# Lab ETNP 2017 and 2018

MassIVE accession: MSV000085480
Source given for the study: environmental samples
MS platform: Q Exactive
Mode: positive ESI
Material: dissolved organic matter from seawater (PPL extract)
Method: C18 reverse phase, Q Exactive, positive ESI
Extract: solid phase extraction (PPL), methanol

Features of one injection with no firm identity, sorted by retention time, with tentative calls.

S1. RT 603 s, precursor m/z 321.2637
85.1014,249 <C6H13+> / 89.0599,999 / 95.0855,83 <C7H11+> / 107.0859,80 <C8H11+> / 109.1015,95 <C8H13+> / 119.0856,93 <C9H11+> / 121.1012,98 <C9H13+> / 133.0861,384 / 133.1010,107 <C10H13+> / 147.1169,80 <C11H15+>
191.1429,114 / 195.1227,236 <C8H19O5+> / 219.1383,215 / 303.1955,82
[M+H]+ of C17H36O5; a weak lead is 2-[2-[2-(2-nonoxyethoxy)ethoxy]ethoxy]ethanol, CCCCCCCCCOCCOCCOCCOCCO or something close to it. Class: Organooxygen compounds.
Candidates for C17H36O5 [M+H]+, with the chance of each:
  2-[2-[2-(2-nonoxyethoxy)ethoxy]ethoxy]ethanol, CCCCCCCCCOCCOCCOCCOCCO: 0.19
  something else: 0.81

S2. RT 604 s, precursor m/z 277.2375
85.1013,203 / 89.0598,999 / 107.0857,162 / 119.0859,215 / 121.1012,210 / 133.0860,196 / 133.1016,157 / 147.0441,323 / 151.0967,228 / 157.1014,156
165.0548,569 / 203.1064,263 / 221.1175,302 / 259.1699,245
Ion formula C15H33O4+; adduct and structure open. This scan alone may not settle the call.

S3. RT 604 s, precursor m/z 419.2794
95.0858,47 <C7H11+> / 107.0857,72 <C8H11+> / 109.0651,56 <C7H9O+> / 121.1015,49 <C9H13+> / 125.0964,50 <C8H13O+> / 135.0806,90 <C9H11O+> / 137.0965,56 <C9H13O+> / 181.1223,305 <C11H17O2+> / 209.1174,458 <C12H17O3+> / 321.1687,66
333.2411,61 / 375.2516,105 / 401.2310,54 / 419.2811,999 <precursor>
Likely smenopyrone, CCc1oc(C(C)C(O)C(C)C2=C(C)C(=O)C(C)C(C(C)CC)O2)c(C)c(=O)c1C or a close isomer (C25H38O5, [M+H]+). Class: Prenol lipids.
Candidates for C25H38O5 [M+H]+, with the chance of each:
  smenopyrone, CCc1oc(C(C)C(O)C(C)C2=C(C)C(=O)C(C)C(C(C)CC)O2)c(C)c(=O)c1C: 0.38
  something else: 0.62

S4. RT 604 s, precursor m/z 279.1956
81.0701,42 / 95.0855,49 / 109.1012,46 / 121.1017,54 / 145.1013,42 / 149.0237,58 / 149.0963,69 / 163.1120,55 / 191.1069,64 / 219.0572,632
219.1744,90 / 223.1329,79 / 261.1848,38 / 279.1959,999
Ion formula probably C17H27O3+.

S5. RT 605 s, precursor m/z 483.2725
81.0701,124 <C6H9+> / 83.0857,86 <C6H11+> / 95.0856,127 <C7H11+> / 97.1013,63 <C7H13+> / 98.9842,77 <H4O4P+> / 107.0855,47 <C8H11+> / 109.1012,63 <C8H13+> / 121.1012,74 <C9H13+> / 135.1169,57 <C10H15+> / 155.0105,130 <C3H8O5P+>
212.2092,49 / 285.2423,86 <C17H33O3+> / 286.2459,193 / 311.2583,999 <C19H35O3+>
C22H44O9P+; most likely C22H43O9P as [M+H]+. No structure assigned. Class: Glycerophospholipids.

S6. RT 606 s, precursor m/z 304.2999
91.0543,500 <C7H7+> / 212.2374,281 <C14H30N+> / 304.3001,999 <precursor>
Benzododecinium, CCCCCCCCCCCC[N+](C)(C)Cc1ccccc1 or a close isomer (C21H38N, [M]+). Class: Benzene and substituted derivatives.
Candidates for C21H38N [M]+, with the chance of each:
  Benzododecinium, CCCCCCCCCCCC[N+](C)(C)Cc1ccccc1: 0.97
  something else: 0.03

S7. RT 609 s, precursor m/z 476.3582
97.0649,822 <C6H9O+> / 104.1070,778 <C5H14NO+> / 111.0805,39 <C7H11O+> / 129.0911,966 <C7H13O2+> / 132.1018,136 <C6H14NO2+> / 203.1065,39 <C13H15O2+> / 214.0997,95 / 216.1148,243 <C14H16O2+•> / 267.1389,75 / 295.1333,115
313.1437,337 / 476.3587,999 <precursor>
Ion formula probably C25H50NO7+.

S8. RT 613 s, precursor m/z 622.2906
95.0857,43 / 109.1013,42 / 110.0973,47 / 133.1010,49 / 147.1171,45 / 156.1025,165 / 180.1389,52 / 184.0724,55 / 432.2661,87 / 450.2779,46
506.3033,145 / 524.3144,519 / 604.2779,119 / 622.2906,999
Precursor loses H3PO4 to 524.3144. Low-mass fragments fit 156.1025 C8H14NO2+, 147.1171 C11H15+, 133.1010 C10H13+, 109.1013 C8H13+, 95.0857 C7H11+. No confident formula. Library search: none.

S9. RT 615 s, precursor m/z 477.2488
81.0703,216 <C6H9+> / 95.0859,277 <C7H11+> / 105.0703,139 <C8H9+> / 107.0857,205 <C8H11+> / 109.0646,160 <C7H9O+> / 109.1013,210 <C8H13+> / 119.0853,150 <C9H11+> / 121.1018,176 <C9H13+> / 123.0806,144 <C8H11O+> / 123.1170,186 <C9H15+>
133.1016,196 <C10H13+> / 145.1008,167 / 147.1166,173 <C11H15+> / 477.2496,999 <precursor>
Ion formula probably C26H37O8+.
Candidates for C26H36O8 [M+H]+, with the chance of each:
  Dihydrogedunic Acid, Methyl Ester, COC(=O)C1OC(=O)C2OC23C1(C)CCC1C2(C)CCC(=O)C(C)(C)C2CC(OC(C)=O)C13C: 0.13
  something else: 0.87

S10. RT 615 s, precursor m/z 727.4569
105.0699,545 <C8H9+> / 107.0856,597 <C8H11+> / 119.0855,616 <C9H11+> / 121.1013,699 <C9H13+> / 143.0857,506 <C11H11+> / 145.1012,592 / 149.0964,733 <C10H13O+> / 157.1013,595 <C12H13+> / 165.0912,942 <C10H13O2+> / 203.1432,964 <C14H19O+>
221.1540,999 <C14H21O2+> / 301.1798,935 <C19H25O3+> / 635.3950,747 <C26H56N6NaO10+> / 727.4599,982 <precursor>
Ion formula probably C33H64N6NaO10+. This ion alone may not settle the call.

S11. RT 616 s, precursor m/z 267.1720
98.9842,999 <H4O4P+> / 155.0469,81 <C4H12O4P+> / 207.1017,271 / 235.0964,181
Tentatively Tributyl phosphate, CCCCOP(=O)(OCCCC)OCCCC (C12H27O4P, [M+H]+). Class: Organic phosphoric acids and derivatives.
Candidates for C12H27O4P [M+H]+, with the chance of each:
  Tributyl phosphate, CCCCOP(=O)(OCCCC)OCCCC: 0.63
  Triisobutyl phosphate, CC(C)COP(=O)(OCC(C)C)OCC(C)C: 0.08
  something else: 0.29

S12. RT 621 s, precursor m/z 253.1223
81.0702,41 <C6H9+> / 95.0857,70 <C7H11+> / 107.0855,40 <C8H11+> / 109.1013,48 / 121.1014,37 <C9H13+> / 123.0804,31 <C8H11O+> / 191.1434,36 / 194.0728,230 <C14H10O+•> / 195.0819,33 / 221.0964,425 <C16H13O+>
222.1046,85 <C16H14O+•> / 223.1122,177 <C16H15O+> / 235.1329,617 / 253.1224,999 <precursor>
C17H17O2+; most likely C17H16O2 as [M+H]+. No structure assigned. This scan alone may not settle the call.

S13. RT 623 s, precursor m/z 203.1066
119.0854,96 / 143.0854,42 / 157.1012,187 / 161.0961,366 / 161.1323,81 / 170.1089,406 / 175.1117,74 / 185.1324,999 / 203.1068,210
Ion formula C13H15O2+; adduct and structure open.

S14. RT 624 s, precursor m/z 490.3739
104.1070,999 <C5H14NO+> / 132.1020,191 <C6H14NO2+> / 490.3743,953 <precursor>
Likely LDGCC 16:0, CCCCCCCCCCCCCCCC(=O)OCC(O)COC(OCC[N+](C)(C)C)C(=O)[O-] or a close isomer (C26H51NO7, [M+H]+).
Candidates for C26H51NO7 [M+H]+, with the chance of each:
  LDGCC 16:0, CCCCCCCCCCCCCCCC(=O)OCC(O)COC(OCC[N+](C)(C)C)C(=O)[O-]: 0.84
  something else: 0.16

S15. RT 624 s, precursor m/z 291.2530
81.0702,131 <C6H9+> / 85.1016,235 <C6H13+> / 89.0599,999 / 95.0857,213 <C7H11+> / 105.0700,123 <C8H9+> / 107.0854,154 <C8H11+> / 109.1013,211 <C8H13+> / 119.0856,144 <C9H11+> / 121.1014,175 <C9H13+> / 133.0862,150
133.1016,153 <C10H13+> / 151.0968,301 <C6H15O4+> / 171.1173,121 / 273.1859,233
Ion formula probably C16H35O4+.

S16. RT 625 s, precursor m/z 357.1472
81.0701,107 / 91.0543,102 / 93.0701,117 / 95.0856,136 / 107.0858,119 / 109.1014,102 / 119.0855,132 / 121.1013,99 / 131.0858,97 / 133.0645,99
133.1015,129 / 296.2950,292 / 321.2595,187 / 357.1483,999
Low-mass fragments fit 133.1015 C10H13+, 133.0645 C9H9O+, 131.0858 C10H11+, 121.1013 C9H13+, 119.0855 C9H11+, 109.1014 C8H13+, 107.0858 C8H11+, 95.0856 C7H11+, 93.0701 C7H9+, 91.0543 C7H7+, 81.0701 C6H9+. Possible markers: 91.0543 (benzyl or tropylium). No confident formula. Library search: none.

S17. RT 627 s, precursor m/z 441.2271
83.0493,338 <C5H7O+> / 93.0700,209 <C7H9+> / 131.0857,238 <C10H11+> / 147.0804,198 <C10H11O+> / 149.0962,302 <C10H13O+> / 173.0965,266 <C12H13O+> / 199.1117,333 <C14H15O+> / 201.0913,460 <C13H13O2+> / 211.1117,227 <C15H15O+> / 213.0910,229 <C14H13O2+>
227.1067,319 <C15H15O2+> / 287.1282,227 <C17H19O4+> / 347.1496,999 <C19H23O6+> / 423.2110,198
Ion formula probably C26H33O6+.

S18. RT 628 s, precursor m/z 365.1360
81.0702,10 <C6H9+> / 85.0647,11 <C5H9O+> / 107.0857,15 <C8H11+> / 109.0651,9 <C7H9O+> / 119.0854,12 <C9H11+> / 121.1011,10 <C9H13+> / 135.0803,10 <C9H11O+> / 143.1068,150 <C8H15O2+> / 144.1102,120 / 145.1014,12
159.1170,10 <C12H15+> / 212.9734,31 / 243.0994,36 <C13H16NaO3+> / 365.1361,999 <precursor>
C20H22NaO5+; most likely C20H22O5 as [M+Na]+. No structure assigned.

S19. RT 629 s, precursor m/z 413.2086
81.0702,160 <C6H9+> / 83.0493,448 <C5H7O+> / 95.0858,110 <C7H11+> / 109.1011,121 <C8H13+> / 119.0856,112 <C9H11+> / 133.1012,104 <C10H13+> / 175.0155,173 <C8H8KO2+> / 205.0866,112 <C12H13O3+> / 227.0468,214 <C12H12KO2+> / 283.1100,146 <C16H20KO2+>
296.2950,267 / 301.0841,179 <C15H18KO4+> / 357.1463,999 <C19H26KO4+> / 395.2211,114
Ion formula probably C23H34KO4+. This ion alone may not settle the call.

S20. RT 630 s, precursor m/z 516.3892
86.0964,41 <C5H12N+> / 104.1071,999 <C5H14NO+> / 132.1019,205 <C6H14NO2+> / 516.3898,987 <precursor>
[M+H]+ of C28H53NO7; a weak lead is LDGCC 18:1, CCCCCCCCC=CCCCCCCCC(=O)OCC(O)COC(OCC[N+](C)(C)C)C(=O)[O-] or something close to it.
Candidates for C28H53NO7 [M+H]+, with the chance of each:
  LDGCC 18:1, CCCCCCCCC=CCCCCCCCC(=O)OCC(O)COC(OCC[N+](C)(C)C)C(=O)[O-]: 0.63
  something else: 0.37

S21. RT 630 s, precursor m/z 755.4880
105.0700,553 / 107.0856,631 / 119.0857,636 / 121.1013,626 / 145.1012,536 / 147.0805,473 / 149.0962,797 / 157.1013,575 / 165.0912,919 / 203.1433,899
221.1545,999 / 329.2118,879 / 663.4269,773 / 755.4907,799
Candidate ion formulas, none certain: C48H67O7+ (100% of fragment height). If right, neutral C48H66O7, [M+H]+. If C48H67O7+: main product ions: 663.4269 C41H59O7+, 329.2118 C21H29O3+, 221.1545 C14H21O2+, 203.1433 C14H19O+, 165.0912 C10H13O2+, 157.1013 C12H13+, 149.0962 C10H13O+, 147.0805 C10H11O+, 121.1013 C9H13+, 119.0857 C9H11+, 107.0856 C8H11+, 105.0700 C8H9+. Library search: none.

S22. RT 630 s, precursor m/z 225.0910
105.0336,999 <C7H5O+ benzoyl> / 147.0441,238 <C9H7O2+> / 225.0912,410 <precursor>
[M+H]+ of C15H12O2, probably Dibenzoylmethane, O=C(CC(=O)c1ccccc1)c1ccccc1.
Candidates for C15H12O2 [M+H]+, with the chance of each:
  Dibenzoylmethane, O=C(CC(=O)c1ccccc1)c1ccccc1: 0.77
  something else: 0.23

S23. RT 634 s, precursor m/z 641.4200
107.0857,670 <C8H11+> / 119.0856,719 <C9H11+> / 121.1012,809 <C9H13+> / 143.0856,620 <C11H11+> / 145.1013,656 / 157.1013,834 <C12H13+> / 159.1170,608 <C12H15+> / 165.0911,797 <C10H13O2+> / 171.1169,635 <C13H15+> / 203.1433,839 <C14H19O+>
215.1432,594 <C15H19O+> / 221.1541,999 <C14H21O2+> / 549.3577,989 <C35H49O5+> / 641.4213,985 <precursor>
Ion formula C42H57O5+; adduct and structure open. Class: Prenol lipids.
Candidates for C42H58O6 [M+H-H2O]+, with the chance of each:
  Fucoxanthin, CC(=O)OC1CC(C)(C)C(=C=CC(C)=CC=CC(C)=CC=CC=C(C)C=CC=C(C)C(=O)CC23OC2(C)CC(O)CC3(C)C)C(C)(O)C1: 0.23
  something else: 0.77

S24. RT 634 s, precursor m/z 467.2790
81.0702,159 <C6H9+> / 93.0701,190 <C7H9+> / 95.0492,133 <C6H7O+> / 95.0855,264 <C7H11+> / 98.9843,164 / 107.0857,292 <C8H11+> / 109.1012,301 <C8H13+> / 121.1014,167 <C9H13+> / 131.0493,365 <C9H7O+> / 155.0106,538
173.0963,239 <C12H13O+> / 313.2740,999 / 327.1592,886 <C20H23O4+> / 449.2672,151
Ion formula probably C29H39O5+.

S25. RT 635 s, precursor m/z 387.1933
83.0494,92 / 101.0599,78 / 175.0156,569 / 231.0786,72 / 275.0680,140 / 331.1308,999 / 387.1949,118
Ion formula probably C21H27N2O5+.

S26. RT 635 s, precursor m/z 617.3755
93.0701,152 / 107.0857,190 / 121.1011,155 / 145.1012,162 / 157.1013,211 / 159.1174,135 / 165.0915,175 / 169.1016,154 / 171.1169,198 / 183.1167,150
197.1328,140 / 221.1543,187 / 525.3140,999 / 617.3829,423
Candidate ion formulas, none certain: C29H53N4O10+ (96% of fragment height); C39H54O4P+ (100% of fragment height). If right, neutral C29H52N4O10, [M+H]+. If C29H53N4O10+: fragment formulas: 525.3140 C22H45N4O10+, 221.1543 C14H21O2+, 197.1328 C15H17+, 183.1167 C14H15+, 171.1169 C13H15+, 169.1016 C13H13+, 165.0915 C10H13O2+, 159.1174 C12H15+, 157.1013 C12H13+, 121.1011 C9H13+, 107.0857 C8H11+, 93.0701 C7H9+. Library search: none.

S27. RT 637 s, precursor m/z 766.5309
85.1014,237 <C6H13+> / 87.0443,328 <C4H7O2+> / 89.0599,999 <C4H9O2+> / 121.0652,149 <C8H9O+> / 131.0704,99 <C6H11O3+> / 133.0860,725 <C6H13O3+> / 147.0806,130 <C10H11O+> / 149.0966,86 <C10H13O+> / 163.1130,58 / 165.0915,68 <C10H13O2+>
177.1123,188 <C8H17O4+> / 184.0735,101 <C9H12O4+•> / 247.2062,244 <C17H27O+> / 291.2321,306 <C19H31O2+>
[M+NH4]+ of C39H72O13; a weak lead is CCCCCCCCCc1ccc(OCCOCCOCCOCCOCCOCCOCCOCCOCCOCCOCCOCCO)cc1 or something close to it.
Candidates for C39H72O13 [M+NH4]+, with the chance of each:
  CCCCCCCCCc1ccc(OCCOCCOCCOCCOCCOCCOCCOCCOCCOCCOCCOCCO)cc1: 0.33
  CCCCCCC(C)(C)c1ccc(OCCOCCOCCOCCOCCOCCOCCOCCOCCOCCOCCOCCO)cc1: 0.04
  something else: 0.63

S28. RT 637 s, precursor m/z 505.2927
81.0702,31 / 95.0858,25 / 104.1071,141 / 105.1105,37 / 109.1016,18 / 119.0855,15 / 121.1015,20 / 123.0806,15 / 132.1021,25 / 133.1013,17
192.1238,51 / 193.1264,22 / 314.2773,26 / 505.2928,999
Ion formula probably C27H46KO6+. This ion alone may not settle the call.

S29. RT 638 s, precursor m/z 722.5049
85.1013,187 <C6H13+> / 87.0442,245 <C4H7O2+> / 89.0598,999 <C4H9O2+> / 121.0650,125 <C8H9O+> / 131.0706,75 <C6H11O3+> / 133.0861,627 <C6H13O3+> / 147.0804,106 <C10H11O+> / 149.0956,71 <C10H13O+> / 165.0915,81 <C10H13O2+> / 177.1123,167 <C8H17O4+>
203.1068,52 <C13H15O2+> / 247.2056,202 <C17H27O+> / 259.1696,408 <C17H23O2+> / 291.2319,298 <C19H31O2+>
[M+NH4]+ of C37H68O12; a weak lead is CCCCCCCCCc1ccc(OCCOCCOCCOCCOCCOCCOCCOCCOCCOCCOCCO)cc1 or something close to it. Class: Phenol ethers.
Candidates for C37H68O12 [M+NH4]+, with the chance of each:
  CCCCCCCCCc1ccc(OCCOCCOCCOCCOCCOCCOCCOCCOCCOCCOCCO)cc1: 0.34
  CCCCCCC(C)(C)c1ccc(OCCOCCOCCOCCOCCOCCOCCOCCOCCOCCOCCO)cc1: 0.09
  CCC(C)CCC(CC)c1ccc(OCCOCCOCCOCCOCCOCCOCCOCCOCCOCCOCCO)cc1: 0.04
  something else: 0.53
